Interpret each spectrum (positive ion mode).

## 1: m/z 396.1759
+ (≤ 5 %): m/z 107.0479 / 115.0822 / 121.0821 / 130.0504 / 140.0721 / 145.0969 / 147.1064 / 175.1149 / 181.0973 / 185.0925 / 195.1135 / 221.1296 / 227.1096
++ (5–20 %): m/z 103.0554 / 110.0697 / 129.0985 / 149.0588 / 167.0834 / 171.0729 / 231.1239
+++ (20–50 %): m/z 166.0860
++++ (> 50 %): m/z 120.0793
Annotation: Best ion formula, uncertain: C18H26N3O7+. The call may need more than this one scan. Observed at 164 s.

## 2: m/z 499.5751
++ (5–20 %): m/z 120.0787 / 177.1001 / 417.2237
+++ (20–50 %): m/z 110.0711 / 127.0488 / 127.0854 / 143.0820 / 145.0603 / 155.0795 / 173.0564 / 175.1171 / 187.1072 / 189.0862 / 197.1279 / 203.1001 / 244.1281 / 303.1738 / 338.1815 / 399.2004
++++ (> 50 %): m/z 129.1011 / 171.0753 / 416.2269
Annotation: By mass alone: 171.0753 C7H11N2O3+. Observed at 211 s.

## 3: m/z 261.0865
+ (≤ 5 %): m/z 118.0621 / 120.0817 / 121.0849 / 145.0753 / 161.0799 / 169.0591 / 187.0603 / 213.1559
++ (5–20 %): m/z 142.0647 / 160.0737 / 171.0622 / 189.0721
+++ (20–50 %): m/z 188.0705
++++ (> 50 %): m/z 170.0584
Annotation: [M+H]+ of C13H12N2O4; best candidate, uncertain: O=C(O)C1Cc2c([nH]c3ccccc23)C(C(=O)O)N1. Observed at 442 s.
Possible structures for C13H12N2O4 [M+H]+ (probability): O=C(O)C1Cc2c([nH]c3ccccc23)C(C(=O)O)N1: 0.58; something else: 0.42
Fragment ions: 188.0705: C11H10NO2+; 170.0584: C11H8NO+; 142.0647: C10H8N+

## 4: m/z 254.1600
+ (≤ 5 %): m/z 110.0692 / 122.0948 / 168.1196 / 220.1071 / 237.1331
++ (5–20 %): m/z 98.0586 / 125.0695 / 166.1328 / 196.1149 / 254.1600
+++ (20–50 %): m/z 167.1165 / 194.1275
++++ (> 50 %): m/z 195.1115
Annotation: Tentatively Verpacamide A, NC(N)=NCCCC1NC(=O)C2CCCN2C1=O or a related isomer (C11H19N5O2, [M+H]+). Likely class: Carboxylic acids and derivatives. Observed at 95 s.
Possible structures for C11H19N5O2 [M+H]+ (probability): Verpacamide A, NC(N)=NCCCC1NC(=O)C2CCCN2C1=O: 0.59; something else: 0.41
Fragment ions: 254.1600: C11H20N5O2+ precursor; 195.1115: C10H15N2O2+; 194.1275: C10H16N3O+; 167.1165: C9H15N2O+; 166.1328: C9H16N3+

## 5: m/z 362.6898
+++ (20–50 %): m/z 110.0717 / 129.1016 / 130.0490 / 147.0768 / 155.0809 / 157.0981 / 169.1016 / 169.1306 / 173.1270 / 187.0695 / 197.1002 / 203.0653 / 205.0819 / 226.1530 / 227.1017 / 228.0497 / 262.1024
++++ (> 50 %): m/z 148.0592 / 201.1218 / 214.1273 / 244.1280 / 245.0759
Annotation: By mass alone: 130.0490 C5H8NO3+. Observed at 76 s.

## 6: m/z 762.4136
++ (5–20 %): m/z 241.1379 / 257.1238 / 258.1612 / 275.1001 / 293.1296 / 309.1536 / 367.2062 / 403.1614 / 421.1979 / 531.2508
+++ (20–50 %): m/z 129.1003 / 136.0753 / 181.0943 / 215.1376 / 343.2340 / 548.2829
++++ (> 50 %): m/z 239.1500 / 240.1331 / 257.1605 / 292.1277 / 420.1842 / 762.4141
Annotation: Ion C35H56N9O10+, likely [M+H]+ of C35H55N9O10; structure open. Likely class: Polypeptides. Observed at 146 s.
Possible structures for C35H55N9O10 [M+H]+ (probability): CC(C)C(NC(=O)C1CCCN1C(=O)C(CCCCN)NC(=O)C(CCC(N)=O)NC(=O)C(CCC(N)=O)NC(=O)C(N)Cc1ccc(O)cc1)C(=O)O (in silico): 0.21; something else: 0.79
Fragment ions: 762.4141: C35H56N9O10+ precursor; 531.2508: C20H35N8O9+; 257.1605: C11H21N4O3+; 240.1331: C11H18N3O3+; 239.1500: C11H19N4O2+; 215.1376: C10H19N2O3+; 136.0753: C8H10NO+

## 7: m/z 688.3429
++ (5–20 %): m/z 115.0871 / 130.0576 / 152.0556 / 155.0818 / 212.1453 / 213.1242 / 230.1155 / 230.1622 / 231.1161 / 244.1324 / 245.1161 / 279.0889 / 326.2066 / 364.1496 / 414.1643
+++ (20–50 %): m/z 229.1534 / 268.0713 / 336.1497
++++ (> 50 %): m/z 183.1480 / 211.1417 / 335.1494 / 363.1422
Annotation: By mass alone: 115.0871 C5H11N2O+. Observed at 462 s.

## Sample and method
Source: Staphylococcus aureus
Mass spectrometer: maXis
Study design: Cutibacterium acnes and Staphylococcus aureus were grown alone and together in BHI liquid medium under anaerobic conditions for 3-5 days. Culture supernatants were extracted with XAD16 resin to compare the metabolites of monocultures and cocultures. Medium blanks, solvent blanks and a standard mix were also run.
Medium: BHI liquid medium
Material: culture supernatant XAD16 extract
Method: C18 reversed phase, ESI positive, maXis Q-TOF
Strain: JE2
Setting: anaerobic culture
Treatment: monoculture
Project: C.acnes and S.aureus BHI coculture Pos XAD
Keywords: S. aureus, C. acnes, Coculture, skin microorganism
